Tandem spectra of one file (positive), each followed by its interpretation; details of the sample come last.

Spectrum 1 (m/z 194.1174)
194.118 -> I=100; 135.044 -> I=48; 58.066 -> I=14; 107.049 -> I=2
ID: Likely formula C11H16NO2 ([M]+, ion C11H16NO2+). Confidence 0.88. tR 0.0 min.
Ranked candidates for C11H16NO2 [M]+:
52% (4-carboxyphenyl)methyl-trimethylazanium, C[N+](C)(C)Cc1ccc(C(=O)O)cc1
6% (3-carboxyphenyl)methyl-trimethylazanium, C[N+](C)(C)Cc1cccc(C(=O)O)c1
42% other
Fragment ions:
194.118 = precursor
135.044 = C8H7O2+
107.049 = C7H7O+
58.066 = C3H8N+

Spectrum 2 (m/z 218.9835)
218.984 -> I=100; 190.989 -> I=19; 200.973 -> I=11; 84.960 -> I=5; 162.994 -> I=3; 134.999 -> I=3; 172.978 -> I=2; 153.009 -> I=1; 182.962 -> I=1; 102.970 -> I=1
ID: Likely inorganic or metal-containing ion. A better scan would help confirm this. Confidence 0.78. tR 0.2 min.

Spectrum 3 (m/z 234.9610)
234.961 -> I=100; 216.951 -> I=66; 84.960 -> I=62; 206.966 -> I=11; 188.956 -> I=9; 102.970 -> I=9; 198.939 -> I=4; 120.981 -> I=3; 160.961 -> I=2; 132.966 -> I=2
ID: Likely inorganic or metal-containing ion. Confidence 0.80. tR 0.2 min.

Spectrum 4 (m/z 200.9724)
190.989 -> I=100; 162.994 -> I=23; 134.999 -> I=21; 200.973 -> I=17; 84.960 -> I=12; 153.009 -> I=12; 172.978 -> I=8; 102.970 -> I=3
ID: Likely calcium adduct ion: CaC8H3NO3+. Confidence 0.93. tR 0.2 min.

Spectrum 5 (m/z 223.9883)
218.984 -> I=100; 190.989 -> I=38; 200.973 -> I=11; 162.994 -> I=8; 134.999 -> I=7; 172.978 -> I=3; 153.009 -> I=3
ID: Likely metal adduct ion. Confidence 0.58. tR 0.2 min.

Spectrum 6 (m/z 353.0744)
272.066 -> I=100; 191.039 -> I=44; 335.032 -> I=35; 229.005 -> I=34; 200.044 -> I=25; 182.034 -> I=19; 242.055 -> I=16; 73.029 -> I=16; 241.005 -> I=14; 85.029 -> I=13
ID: Low-mass fragments fit 85.029 C4H5O2+, 73.029 C3H5O2+. No formula scored well. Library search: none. tR 0.2 min.

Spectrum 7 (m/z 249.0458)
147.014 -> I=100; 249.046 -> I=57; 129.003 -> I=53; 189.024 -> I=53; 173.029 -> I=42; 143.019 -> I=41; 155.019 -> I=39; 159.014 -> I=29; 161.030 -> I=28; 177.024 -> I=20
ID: Mass differences fit C2H4O2 to 189.024. No formula scored well. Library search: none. tR 0.3 min.

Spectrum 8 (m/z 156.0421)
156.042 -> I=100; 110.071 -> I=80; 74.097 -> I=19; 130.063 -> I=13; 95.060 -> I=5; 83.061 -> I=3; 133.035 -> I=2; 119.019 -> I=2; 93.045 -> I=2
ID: No formula scored well. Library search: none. tR 0.3 min.

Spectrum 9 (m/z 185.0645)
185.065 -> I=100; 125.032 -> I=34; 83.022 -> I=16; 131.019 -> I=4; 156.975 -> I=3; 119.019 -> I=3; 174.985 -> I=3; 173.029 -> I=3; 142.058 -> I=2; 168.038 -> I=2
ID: Likely formula C4H10N4O3 ([M+Na]+, ion C4H10N4NaO3+). A better scan would help confirm this. Confidence 0.90. tR 0.3 min.
Ranked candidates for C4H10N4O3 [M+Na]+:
16% [1-(carbamoylamino)-2-hydroxyethyl]urea, NC(=O)NC(CO)NC(N)=O
3% CC(O)(NC(N)=O)NC(N)=O (in silico)
81% other
Fragment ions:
185.065 = precursor
168.038 = C4H7N3NaO3+
142.058 = C3H9N3NaO2+
125.032 = C3H6N2NaO2+

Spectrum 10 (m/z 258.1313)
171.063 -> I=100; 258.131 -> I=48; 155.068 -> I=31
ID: Best ion formula, uncertain: C10H21NNaO5+. Confidence 0.63. tR 0.3 min.
Fragment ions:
258.131 = precursor
171.063 = C6H12NaO4+
155.068 = C6H12NaO3+

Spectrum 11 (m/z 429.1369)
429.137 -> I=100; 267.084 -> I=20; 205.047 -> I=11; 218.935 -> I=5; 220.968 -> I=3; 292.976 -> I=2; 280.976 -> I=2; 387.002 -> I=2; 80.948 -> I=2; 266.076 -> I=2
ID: [M+Na]+ of C17H26O11; a weak lead is COc1cc(C(O)C(O)CO)cc(OC)c1OC1OC(CO)C(O)C(O)C1O or something close to it. Likely class: Organooxygen compounds. A better scan would help confirm this. Confidence 0.62. tR 0.3 min.
Ranked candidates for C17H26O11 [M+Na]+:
62% COc1cc(C(O)C(O)CO)cc(OC)c1OC1OC(CO)C(O)C(O)C1O
38% other
Fragment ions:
429.137 = precursor
267.084 = C11H16NaO6+
205.047 = C9H10NaO4+

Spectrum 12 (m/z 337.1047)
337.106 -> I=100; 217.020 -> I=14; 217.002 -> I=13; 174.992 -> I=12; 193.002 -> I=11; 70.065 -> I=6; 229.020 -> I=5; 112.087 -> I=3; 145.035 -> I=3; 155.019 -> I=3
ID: Low-mass fragments fit 112.087 C5H10N3+, 70.065 C4H8N+. Possible markers: 70.065 (proline immonium). No formula scored well. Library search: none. tR 0.3 min.

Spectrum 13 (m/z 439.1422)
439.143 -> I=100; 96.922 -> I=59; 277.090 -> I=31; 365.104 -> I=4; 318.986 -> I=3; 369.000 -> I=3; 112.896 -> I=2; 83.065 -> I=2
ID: Likely formula C15H28O13 ([M+Na]+, ion C15H28NaO13+). tR 0.3 min.

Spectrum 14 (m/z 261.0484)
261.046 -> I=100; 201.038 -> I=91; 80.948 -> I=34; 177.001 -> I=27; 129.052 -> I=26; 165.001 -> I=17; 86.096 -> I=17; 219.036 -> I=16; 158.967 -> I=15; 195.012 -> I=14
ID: No formula scored well. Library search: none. tR 0.3 min.

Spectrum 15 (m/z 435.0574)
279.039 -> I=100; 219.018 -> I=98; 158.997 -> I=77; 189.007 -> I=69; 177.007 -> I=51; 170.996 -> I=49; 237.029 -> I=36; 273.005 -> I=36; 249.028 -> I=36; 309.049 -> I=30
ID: Likely metal adduct ion. Confidence 0.52. tR 0.3 min.

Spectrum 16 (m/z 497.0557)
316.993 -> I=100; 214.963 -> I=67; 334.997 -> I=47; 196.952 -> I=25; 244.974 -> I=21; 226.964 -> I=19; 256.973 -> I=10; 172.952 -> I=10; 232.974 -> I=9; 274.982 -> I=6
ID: Likely inorganic or metal-containing ion. Confidence 0.80. tR 0.4 min.

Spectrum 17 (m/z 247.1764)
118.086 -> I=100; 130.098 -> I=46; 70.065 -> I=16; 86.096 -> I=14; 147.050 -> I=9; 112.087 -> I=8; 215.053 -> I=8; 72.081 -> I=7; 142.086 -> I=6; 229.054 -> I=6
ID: Low-mass fragments fit 142.086 C7H12NO2+, 130.098 C5H12N3O+, 118.086 C5H12NO2+, 112.087 C5H10N3+, 86.096 C5H12N+, 72.081 C4H10N+, 70.065 C4H8N+. Possible markers: 70.065 (proline immonium). Ranked ion formulas (unconfirmed): C10H23N4O3+, score 0.19. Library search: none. tR 0.4 min.

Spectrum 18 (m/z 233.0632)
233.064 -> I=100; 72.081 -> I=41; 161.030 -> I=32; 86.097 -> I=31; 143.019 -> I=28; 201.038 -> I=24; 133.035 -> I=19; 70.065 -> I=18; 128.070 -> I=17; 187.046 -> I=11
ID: Mass differences fit CH4O to 201.038. Low-mass fragments fit 128.070 C6H10NO2+, 70.065 C4H8N+. Possible markers: 70.065 (proline immonium). No formula scored well. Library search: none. tR 0.4 min.

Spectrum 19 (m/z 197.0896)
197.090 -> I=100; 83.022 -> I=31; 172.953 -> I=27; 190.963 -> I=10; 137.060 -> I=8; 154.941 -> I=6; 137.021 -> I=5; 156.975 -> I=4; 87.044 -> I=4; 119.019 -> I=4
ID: Best ion formula, uncertain: C7H14N2NaO3+. This spectrum alone may not be enough to confirm it. tR 0.4 min.

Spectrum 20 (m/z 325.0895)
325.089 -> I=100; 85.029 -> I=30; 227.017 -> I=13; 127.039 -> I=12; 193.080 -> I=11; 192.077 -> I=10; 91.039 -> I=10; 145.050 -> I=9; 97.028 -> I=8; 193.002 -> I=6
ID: Low-mass fragments fit 145.050 C6H9O4+, 127.039 C6H7O3+, 91.039 C3H7O3+, 85.029 C4H5O2+. No formula scored well. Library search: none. tR 0.4 min.

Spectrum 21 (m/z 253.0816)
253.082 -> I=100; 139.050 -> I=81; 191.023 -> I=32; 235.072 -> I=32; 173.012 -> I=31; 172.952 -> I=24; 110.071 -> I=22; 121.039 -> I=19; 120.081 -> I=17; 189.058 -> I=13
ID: Best ion formula, uncertain: C11H13N2O5+. Confidence 0.74. tR 0.4 min.
Fragment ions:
253.082 = precursor
235.072 = C11H11N2O4+
139.050 = C6H7N2O2+
121.039 = C6H5N2O+
120.081 = C8H10N+

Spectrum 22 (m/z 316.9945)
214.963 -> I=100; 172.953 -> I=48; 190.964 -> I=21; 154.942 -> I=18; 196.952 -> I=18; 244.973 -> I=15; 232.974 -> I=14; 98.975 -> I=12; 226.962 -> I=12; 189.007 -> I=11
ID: Likely inorganic or metal-containing ion. Confidence 0.80. tR 0.4 min.

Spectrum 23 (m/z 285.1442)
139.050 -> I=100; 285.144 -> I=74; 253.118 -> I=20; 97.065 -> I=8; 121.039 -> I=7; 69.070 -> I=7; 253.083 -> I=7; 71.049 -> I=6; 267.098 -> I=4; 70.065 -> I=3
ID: Likely Palythene, CC=CNC1=C(OC)C(=NCC(=O)O)CC(O)(CO)C1 (C13H20N2O5, [M+H]+). Likely class: Carboxylic acids and derivatives. A better scan would help confirm this. Confidence 0.81. tR 0.4 min.
Ranked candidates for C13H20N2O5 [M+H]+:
81% Palythene, CC=CNC1=C(OC)C(=NCC(=O)O)CC(O)(CO)C1
19% other
Fragment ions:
285.144 = precursor
253.118 = C12H17N2O4+
139.050 = C6H7N2O2+
121.039 = C6H5N2O+
97.065 = C6H9O+
71.049 = C4H7O+
69.070 = C5H9+

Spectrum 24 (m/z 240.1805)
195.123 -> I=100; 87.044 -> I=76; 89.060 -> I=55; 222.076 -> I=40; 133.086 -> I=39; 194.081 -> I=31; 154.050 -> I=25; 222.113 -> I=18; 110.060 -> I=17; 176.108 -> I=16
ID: Best ion formula, uncertain: C10H26NO5+. Confidence 0.59. tR 0.5 min.
Ranked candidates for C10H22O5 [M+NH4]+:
10% 3,6,9,12-Tetraoxatetradecan-1-ol, CCOCCOCCOCCOCCO
90% other
Fragment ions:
195.123 = C8H19O5+
89.060 = C4H9O2+
87.044 = C4H7O2+

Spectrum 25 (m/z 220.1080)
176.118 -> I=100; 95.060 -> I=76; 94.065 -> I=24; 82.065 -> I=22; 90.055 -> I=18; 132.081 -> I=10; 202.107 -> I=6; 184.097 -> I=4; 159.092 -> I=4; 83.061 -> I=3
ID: Likely formula C11H13N3O2 ([M+H]+, ion C11H14N3O2+). Confidence 0.73. tR 0.5 min.
Fragment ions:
176.118 = C10H14N3+
132.081 = C9H10N+
95.060 = C5H7N2+
94.065 = C6H8N+
90.055 = C3H8NO2+
82.065 = C5H8N+

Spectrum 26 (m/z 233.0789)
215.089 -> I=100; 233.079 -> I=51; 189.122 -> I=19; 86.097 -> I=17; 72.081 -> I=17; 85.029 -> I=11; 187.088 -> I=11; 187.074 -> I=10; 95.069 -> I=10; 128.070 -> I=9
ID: Mass differences fit CH2O2 to 187.074. Low-mass fragments fit 128.070 C6H10NO2+, 86.097 C5H12N+, 85.029 C4H5O2+, 72.081 C4H10N+. Possible markers: 86.097 (leucine or isoleucine immonium). No formula scored well. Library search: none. tR 0.5 min.

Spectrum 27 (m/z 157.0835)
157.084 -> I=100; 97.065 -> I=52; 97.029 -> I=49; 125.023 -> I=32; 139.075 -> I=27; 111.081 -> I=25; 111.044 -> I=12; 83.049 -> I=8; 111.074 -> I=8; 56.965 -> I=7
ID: Best ion formula, uncertain: C6H14NaO3+. This spectrum alone may not be enough to confirm it. tR 0.5 min.

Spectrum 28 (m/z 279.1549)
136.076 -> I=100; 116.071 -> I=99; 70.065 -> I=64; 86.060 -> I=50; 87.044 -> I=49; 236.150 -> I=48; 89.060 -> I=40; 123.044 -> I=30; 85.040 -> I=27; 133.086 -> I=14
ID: Best ion formula, uncertain: C11H23N2O6+. Likely class: Carboxylic acids and derivatives. Confidence 0.82. tR 0.5 min.
Fragment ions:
236.150 = C10H22NO5+
136.076 = C8H10NO+
133.086 = C6H13O3+
123.044 = C7H7O2+
116.071 = C5H10NO2+
89.060 = C4H9O2+
87.044 = C4H7O2+
86.060 = C4H8NO+
85.040 = C3H5N2O+
70.065 = C4H8N+

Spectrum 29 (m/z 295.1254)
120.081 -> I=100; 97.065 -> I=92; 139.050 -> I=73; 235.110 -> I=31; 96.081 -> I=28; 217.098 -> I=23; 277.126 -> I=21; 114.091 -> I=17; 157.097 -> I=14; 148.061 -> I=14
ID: Low-mass fragments fit 139.050 C6H7N2O2+, 120.081 C8H10N+, 97.065 C6H9O+, 96.081 C6H10N+. Possible markers: 120.081 (phenylalanine immonium). No formula scored well. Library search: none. tR 0.5 min.

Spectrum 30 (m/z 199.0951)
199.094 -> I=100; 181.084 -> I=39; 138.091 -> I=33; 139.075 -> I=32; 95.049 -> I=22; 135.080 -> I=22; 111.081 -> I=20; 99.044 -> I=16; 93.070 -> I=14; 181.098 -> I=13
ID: Mass differences fit H2O to 181.084, C2H4O2 to 139.075. Low-mass fragments fit 138.091 C8H12NO+, 135.080 C9H11O+, 111.081 C7H11O+, 99.044 C5H7O2+, 95.049 C6H7O+, 93.070 C7H9+. No formula scored well. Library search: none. tR 0.5 min.

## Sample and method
Sample origin: Homo sapiens
Mass spectrometer: Q Exactive
Study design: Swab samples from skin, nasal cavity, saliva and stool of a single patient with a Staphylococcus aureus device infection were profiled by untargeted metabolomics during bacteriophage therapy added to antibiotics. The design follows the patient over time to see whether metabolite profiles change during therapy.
Clinical group: Staphylococcus aureus device infection
Extract: ethanol-water (1:1)
Material: skin swab
Time: day 2
Method: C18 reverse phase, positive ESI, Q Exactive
Treatment: bacteriophage therapy with antibiotics
Project: Bacteriophage
Tags: Bacteriophage, Bacteria, Infection, Swabs, Human, metabolomics
Repository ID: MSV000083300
